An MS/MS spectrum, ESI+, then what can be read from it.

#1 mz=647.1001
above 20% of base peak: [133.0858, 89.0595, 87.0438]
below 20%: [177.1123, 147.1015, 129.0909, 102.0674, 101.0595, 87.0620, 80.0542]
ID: Small ions: 147.1015 C7H15O3+, 129.0909 C7H13O2+, 89.0595 C4H9O2+, 87.0438 C4H7O2+. Candidate ion formulas, none certain: C27H23N2O17+ (score 0.17, explains 79%); C30H24NaO15+ (score 0.08, explains 79%). RT 529 s.

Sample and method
Species: Escherichia coli
MS platform: Orbitrap ID-X
Preparation in this study: Culture extracts made by butanol extraction, XAD resin adsorption or methanol pellet extraction; non-targeted LC-MS/MS on an Orbitrap ID-X.
Sample: extract: XAD resin; method: Orbitrap ID-X LC-MS/MS
Project: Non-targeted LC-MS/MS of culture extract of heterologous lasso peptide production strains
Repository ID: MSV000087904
